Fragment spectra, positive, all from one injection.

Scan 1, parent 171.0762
# Very strong, > 70 %
171.0764 [C7H11N2O3+ (precursor)]
# Strong, 30–70 %
89.0709 [C3H9N2O+ (C4H2O2 lost)]
# Medium, 10–30 %
72.0444 [C3H6NO+ (C4H5NO2 lost)] 125.0710 [C6H9N2O+ (CH2O2 lost)]
# Weak, ≤ 10 %
55.0545 [C4H7+ (C3H4N2O3 lost)] 83.0857 [C6H11+ (CN2O3 lost)] 95.0604 96.0680 97.0762 153.0655
Call: [M+H]+ of C7H10N2O3; best candidate, uncertain: 1-methyl-5-imidazolelactic acid, Cn1cncc1CC(O)C(=O)O. Retention time: 2.2 min.
Possible structures for C7H10N2O3 [M+H]+ (probability): 51% 1-methyl-5-imidazolelactic acid, Cn1cncc1CC(O)C(=O)O | 49% not listed

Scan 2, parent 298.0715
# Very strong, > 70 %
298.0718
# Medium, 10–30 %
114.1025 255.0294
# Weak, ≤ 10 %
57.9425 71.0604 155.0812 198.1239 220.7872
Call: Low-mass fragments fit 155.0812 C7H11N2O2+, 114.1025 C5H12N3+, 71.0604 C3H7N2+. Retention time: 2.2 min.

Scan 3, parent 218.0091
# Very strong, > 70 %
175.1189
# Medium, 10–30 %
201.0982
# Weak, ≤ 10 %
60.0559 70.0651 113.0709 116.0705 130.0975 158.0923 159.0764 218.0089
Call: Composition C5H9NNaO5S+; not identified further. A better scan would help confirm this. Much of the strong signal is not assigned to this ion. Retention time: 2.2 min.

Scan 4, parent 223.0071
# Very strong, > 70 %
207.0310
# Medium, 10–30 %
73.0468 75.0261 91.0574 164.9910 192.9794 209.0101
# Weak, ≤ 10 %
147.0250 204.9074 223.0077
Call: Reads as siloxane background ion. Retention time: 2.2 min.

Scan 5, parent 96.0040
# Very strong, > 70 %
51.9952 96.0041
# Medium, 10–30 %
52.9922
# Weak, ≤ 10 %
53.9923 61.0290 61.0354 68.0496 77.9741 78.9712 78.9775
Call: Tentative composition CH4ClN2O+. The selected precursor is its M+1 isotope peak. Retention time: 2.2 min.

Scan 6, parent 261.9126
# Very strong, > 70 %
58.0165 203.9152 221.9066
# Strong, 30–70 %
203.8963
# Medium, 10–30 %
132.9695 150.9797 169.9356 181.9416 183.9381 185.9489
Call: Reads as inorganic or metal-containing ion. Retention time: 2.2 min.

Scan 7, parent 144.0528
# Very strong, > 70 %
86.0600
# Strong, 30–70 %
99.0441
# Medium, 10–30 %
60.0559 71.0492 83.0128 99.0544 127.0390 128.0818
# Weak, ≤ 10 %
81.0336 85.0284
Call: Tentative composition C6H7N3Na+. This ion alone may not settle the call. Much of the strong signal is not assigned to this ion. Retention time: 2.2 min.

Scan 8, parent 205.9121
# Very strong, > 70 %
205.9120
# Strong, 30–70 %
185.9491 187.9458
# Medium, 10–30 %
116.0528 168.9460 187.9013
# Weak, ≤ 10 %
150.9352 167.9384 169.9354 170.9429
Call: Reads as inorganic or metal-containing ion. Retention time: 2.2 min.

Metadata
Sample origin: Homo sapiens
Preparation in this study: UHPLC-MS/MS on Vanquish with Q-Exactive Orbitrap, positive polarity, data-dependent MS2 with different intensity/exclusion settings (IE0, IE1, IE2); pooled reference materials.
Material: serum (reference material SRM 909c)
Method: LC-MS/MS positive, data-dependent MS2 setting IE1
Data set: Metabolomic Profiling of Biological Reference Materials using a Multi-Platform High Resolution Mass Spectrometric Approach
Keywords: Metabolomics, Biofluid
